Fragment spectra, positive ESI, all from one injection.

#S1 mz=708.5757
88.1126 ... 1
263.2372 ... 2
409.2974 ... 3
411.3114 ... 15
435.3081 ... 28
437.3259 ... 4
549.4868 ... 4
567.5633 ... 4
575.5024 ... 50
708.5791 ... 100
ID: C42H78NO7+; most likely C42H74O7 as [M+NH4]+. No structure assigned. Class: Glycerolipids. RT 457 s.

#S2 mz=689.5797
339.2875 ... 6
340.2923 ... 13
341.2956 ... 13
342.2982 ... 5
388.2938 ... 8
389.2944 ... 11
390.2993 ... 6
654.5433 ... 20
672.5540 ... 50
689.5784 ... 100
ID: Neutral losses: NH3 to 672.5540, H2O + NH3 to 654.5433. Ion formula probably C42H77N2O5+. Another ion of the same compound would help confirm this. RT 459 s.

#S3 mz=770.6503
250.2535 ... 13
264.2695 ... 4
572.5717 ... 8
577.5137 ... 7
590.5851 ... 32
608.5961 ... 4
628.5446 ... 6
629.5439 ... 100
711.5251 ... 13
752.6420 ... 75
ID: Neutral losses: H2O to 752.6420, C6H12O6 to 590.5851. Composition C45H88NO8+; not identified further. RT 460 s.

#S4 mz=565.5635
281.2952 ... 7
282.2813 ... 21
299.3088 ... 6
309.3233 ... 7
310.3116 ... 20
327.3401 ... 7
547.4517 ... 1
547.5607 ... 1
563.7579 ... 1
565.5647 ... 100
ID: Ion formula probably C36H73N2O2+. This spectrum alone may not be enough to confirm it. RT 461 s.

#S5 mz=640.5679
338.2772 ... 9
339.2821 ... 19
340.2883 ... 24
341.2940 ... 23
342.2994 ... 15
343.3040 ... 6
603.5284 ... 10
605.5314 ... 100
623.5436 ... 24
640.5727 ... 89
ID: Neutral losses: NH3 to 623.5436, H2O + NH3 to 605.5314. RT 461 s.

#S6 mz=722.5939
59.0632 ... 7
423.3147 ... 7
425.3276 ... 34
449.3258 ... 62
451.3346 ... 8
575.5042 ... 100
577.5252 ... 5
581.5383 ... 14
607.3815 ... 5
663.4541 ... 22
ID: Main product ions: 575.5042 C37H67O4+, 449.3258 C27H45O5+, 425.3276 C25H45O5+. Ion formula probably C43H80NO7+. RT 462 s.

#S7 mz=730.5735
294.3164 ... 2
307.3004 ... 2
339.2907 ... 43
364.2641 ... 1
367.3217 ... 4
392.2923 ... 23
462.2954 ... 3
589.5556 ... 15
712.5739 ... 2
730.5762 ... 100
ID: Neutral losses: C2H8NO4P to 589.5556. Main product ions: 589.5556 C39H73O3+, 462.2954 C23H45NO6P+, 367.3217 C23H43O3+, 339.2907 C21H39O3+, 307.3004 C21H39O+, 294.3164 C20H40N+. A weak lead: PE O-36:2, C41H80NO7P, [M+H]+. RT 462 s.

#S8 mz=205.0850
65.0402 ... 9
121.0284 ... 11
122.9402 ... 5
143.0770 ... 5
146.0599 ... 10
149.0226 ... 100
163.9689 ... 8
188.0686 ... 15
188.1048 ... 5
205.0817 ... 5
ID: Neutral losses: C4H8 to 149.0226. Likely Monobutyl phthalate, CCCCOC(=O)c1ccccc1C(=O)O or a close isomer (C12H14O4, [M+H-H2O]+). Class: Benzene and substituted derivatives. RT 471 s.
Ranked candidates for C12H14O4 [M+H-H2O]+: Monobutyl phthalate, CCCCOC(=O)c1ccccc1C(=O)O, p=0.38 | not listed, p=0.62

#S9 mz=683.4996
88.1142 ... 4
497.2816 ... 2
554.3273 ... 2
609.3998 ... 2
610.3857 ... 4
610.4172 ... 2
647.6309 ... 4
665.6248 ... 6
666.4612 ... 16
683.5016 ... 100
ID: Ion formula probably C41H72KO5+. Another ion of the same compound would help confirm this. RT 472 s.

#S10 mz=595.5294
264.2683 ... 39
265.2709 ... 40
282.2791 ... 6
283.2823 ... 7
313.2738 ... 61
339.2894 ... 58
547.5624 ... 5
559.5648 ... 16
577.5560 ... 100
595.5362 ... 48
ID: Composition C37H71O5+; not identified further. Much of the strong signal is not assigned to this ion. RT 474 s.

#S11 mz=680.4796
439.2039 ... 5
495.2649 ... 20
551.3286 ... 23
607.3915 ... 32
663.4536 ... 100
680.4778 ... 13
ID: Neutral losses: NH3 to 663.4536. Fragment formulas: 663.4536 C42H64O4P+, 607.3915 C38H56O4P+, 551.3286 C34H48O4P+, 495.2649 C30H40O4P+, 439.2039 C26H32O4P+. Tentatively Tris(2,4-di-tert-butylphenyl)phosphate, CC(C)(C)c1ccc(OP(=O)(Oc2ccc(C(C)(C)C)cc2C(C)(C)C)Oc2ccc(C(C)(C)C)cc2C(C)(C)C)c(C(C)(C)C)c1 (C42H63O4P, [M+NH4]+). Class: Organic phosphoric acids and derivatives. RT 474 s.
Ranked candidates for C42H63O4P [M+NH4]+: Tris(2,4-di-tert-butylphenyl)phosphate, CC(C)(C)c1ccc(OP(=O)(Oc2ccc(C(C)(C)C)cc2C(C)(C)C)Oc2ccc(C(C)(C)C)cc2C(C)(C)C)c(C(C)(C)C)c1, p=0.55 | tris(3,5-ditert-butylphenyl) phosphate, CC(C)(C)c1cc(OP(=O)(Oc2cc(C(C)(C)C)cc(C(C)(C)C)c2)Oc2cc(C(C)(C)C)cc(C(C)(C)C)c2)cc(C(C)(C)C)c1, p=0.04 | not listed, p=0.41

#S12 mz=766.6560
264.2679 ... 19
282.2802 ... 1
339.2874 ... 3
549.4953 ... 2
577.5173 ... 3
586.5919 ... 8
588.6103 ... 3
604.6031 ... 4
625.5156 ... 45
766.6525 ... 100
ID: Neutral losses: C6H12O6 to 586.5919. Ion formula probably C46H88NO7+. RT 475 s.

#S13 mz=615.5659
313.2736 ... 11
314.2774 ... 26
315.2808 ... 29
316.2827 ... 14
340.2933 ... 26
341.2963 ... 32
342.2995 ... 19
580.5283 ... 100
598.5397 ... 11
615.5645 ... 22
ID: Neutral losses: NH3 to 598.5397, H2O + NH3 to 580.5283. RT 477 s.

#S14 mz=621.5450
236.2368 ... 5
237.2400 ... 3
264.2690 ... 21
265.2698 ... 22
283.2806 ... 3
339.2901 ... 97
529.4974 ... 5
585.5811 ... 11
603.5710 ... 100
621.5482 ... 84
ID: Composition C39H73O5+; not identified further. RT 480 s.

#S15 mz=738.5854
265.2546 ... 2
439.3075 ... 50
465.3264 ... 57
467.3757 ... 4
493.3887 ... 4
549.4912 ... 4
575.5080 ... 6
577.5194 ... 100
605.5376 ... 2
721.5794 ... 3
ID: Assigned ions: 577.5194 C37H69O4+, 467.3757 C28H51O5+, 439.3075 C25H43O6+. Ion formula probably C43H80NO8+. RT 482 s.

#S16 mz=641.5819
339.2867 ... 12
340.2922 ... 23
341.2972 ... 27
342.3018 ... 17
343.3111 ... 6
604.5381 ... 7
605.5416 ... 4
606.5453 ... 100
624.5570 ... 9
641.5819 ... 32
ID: Neutral losses: H2O + NH3 to 606.5453. Ion formula probably C38H77N2O5+. Another ion of the same compound would help confirm this. RT 484 s.

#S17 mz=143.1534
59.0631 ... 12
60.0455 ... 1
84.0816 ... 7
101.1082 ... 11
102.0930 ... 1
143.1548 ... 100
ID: C8H19N2+; most likely C8H18N2 as [M+H]+. No structure assigned. Class: Organonitrogen compounds. RT 489 s.
Ranked candidates for C8H18N2 [M+H]+: N,N'-di(propan-2-yl)ethene-1,2-diamine, CC(C)NC=CNC(C)C, p=0.06 | N,N'-di(propan-2-yl)ethanimidamide, CC(=NC(C)C)NC(C)C, p=0.06 | not listed, p=0.88

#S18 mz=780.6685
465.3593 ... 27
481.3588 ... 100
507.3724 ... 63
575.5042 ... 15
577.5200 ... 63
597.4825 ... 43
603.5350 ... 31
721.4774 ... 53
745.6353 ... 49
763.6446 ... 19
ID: Neutral losses: NH3 to 763.6446, H2O + NH3 to 745.6353. Ion formula probably C47H90NO7+. This scan alone may not settle the call. RT 490 s.

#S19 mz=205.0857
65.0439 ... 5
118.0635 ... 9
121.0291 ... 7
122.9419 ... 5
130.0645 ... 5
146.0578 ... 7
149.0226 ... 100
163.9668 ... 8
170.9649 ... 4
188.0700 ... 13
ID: Neutral losses: C4H8 to 149.0226. Likely Monobutyl phthalate, CCCCOC(=O)c1ccccc1C(=O)O or a close isomer (C12H14O4, [M+H-H2O]+). Class: Benzene and substituted derivatives. RT 491 s.
Ranked candidates for C12H14O4 [M+H-H2O]+: Monobutyl phthalate, CCCCOC(=O)c1ccccc1C(=O)O, p=0.38 | not listed, p=0.62

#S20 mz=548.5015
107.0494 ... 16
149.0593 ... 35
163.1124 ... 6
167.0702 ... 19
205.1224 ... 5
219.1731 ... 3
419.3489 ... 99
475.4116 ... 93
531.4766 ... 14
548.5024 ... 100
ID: Neutral losses: NH3 to 531.4766. Composition C35H66NO3+; not identified further. Class: Fatty Acyls. RT 492 s.

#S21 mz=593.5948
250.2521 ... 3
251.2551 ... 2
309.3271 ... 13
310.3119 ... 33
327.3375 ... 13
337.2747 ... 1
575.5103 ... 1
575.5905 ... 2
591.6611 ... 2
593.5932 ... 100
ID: Candidate ion formulas, none certain: C38H77N2O2+ (60% of fragment height). The first would be C38H76N2O2 as [M+H]+. If C38H77N2O2+: assigned ions: 310.3119 C20H40NO+, 309.3271 C20H41N2+. RT 492 s.

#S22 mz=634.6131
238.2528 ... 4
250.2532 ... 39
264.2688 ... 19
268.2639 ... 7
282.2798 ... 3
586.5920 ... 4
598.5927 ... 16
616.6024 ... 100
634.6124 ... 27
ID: Neutral losses: H2O to 616.6024, 2 H2O to 598.5927. Fragments: 616.6024 C41H78NO2+, 598.5927 C41H76NO+, 264.2688 C18H34N+, 250.2532 C17H32N+. C41H80NO3+; most likely C41H79NO3 as [M+H]+. No structure assigned. Class: Sphingolipids. RT 492 s.

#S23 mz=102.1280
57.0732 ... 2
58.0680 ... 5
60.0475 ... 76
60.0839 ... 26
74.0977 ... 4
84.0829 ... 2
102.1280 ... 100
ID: Ion formula probably C6H16N+. RT 496 s.

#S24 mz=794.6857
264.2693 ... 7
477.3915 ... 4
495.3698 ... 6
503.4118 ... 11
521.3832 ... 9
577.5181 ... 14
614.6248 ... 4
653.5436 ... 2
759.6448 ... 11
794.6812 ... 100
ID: Neutral losses: C6H12O6 to 614.6248. Main product ions: 759.6448 C48H87O6+, 577.5181 C37H69O4+, 264.2693 C18H34N+. Ion formula probably C48H92NO7+. RT 502 s.

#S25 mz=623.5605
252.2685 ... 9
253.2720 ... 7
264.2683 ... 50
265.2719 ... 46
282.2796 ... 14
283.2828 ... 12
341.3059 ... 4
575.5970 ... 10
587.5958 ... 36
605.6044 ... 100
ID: Ion formula probably C39H75O5+. Much of the strong signal is not assigned to this ion. RT 507 s.

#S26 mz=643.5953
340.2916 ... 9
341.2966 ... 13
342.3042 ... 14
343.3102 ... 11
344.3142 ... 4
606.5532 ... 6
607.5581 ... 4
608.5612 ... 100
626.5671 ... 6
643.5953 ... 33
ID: Neutral losses: H2O + NH3 to 608.5612. Ion formula probably C38H79N2O5+. RT 507 s.

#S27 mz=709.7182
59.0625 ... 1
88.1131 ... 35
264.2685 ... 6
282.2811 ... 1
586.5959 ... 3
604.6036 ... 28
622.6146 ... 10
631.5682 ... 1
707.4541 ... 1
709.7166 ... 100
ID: Small ions: 88.1131 C5H14N+. Candidate ion formulas, none certain: C45H93N2O3+ (48% of fragment height). RT 508 s.

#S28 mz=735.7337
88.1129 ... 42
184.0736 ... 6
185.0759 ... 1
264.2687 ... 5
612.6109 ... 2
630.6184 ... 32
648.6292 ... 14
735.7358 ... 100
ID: Small ions: 88.1129 C5H14N+. Candidate ion formulas, none certain: C47H95N2O3+ (52% of fragment height). RT 508 s.

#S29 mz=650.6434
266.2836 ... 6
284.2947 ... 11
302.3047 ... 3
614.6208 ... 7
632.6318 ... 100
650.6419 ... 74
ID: Neutral losses: H2O to 632.6318. Main product ions: 632.6318 C42H82NO2+, 284.2947 C18H38NO+. A weak lead: Cer 42:1;O2, C42H83NO3, [M+H]+. RT 514 s.

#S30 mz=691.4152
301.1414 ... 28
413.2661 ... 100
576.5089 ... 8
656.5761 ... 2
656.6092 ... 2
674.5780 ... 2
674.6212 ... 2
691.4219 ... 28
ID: C40H60NaO8+; most likely C40H60O8 as [M+Na]+. No structure assigned. RT 517 s.

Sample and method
Species: Mus musculus
Study design: Untargeted lipidomics compares hepatic lipid profiles of wild type and knockout mice fed a high fat diet for 10 weeks. Each sample pooled liver tissue from three mice of the same group.
This injection: material: liver; method: QTOF positive mode; genotype: wild type; medium: high fat diet for 10 weeks
Data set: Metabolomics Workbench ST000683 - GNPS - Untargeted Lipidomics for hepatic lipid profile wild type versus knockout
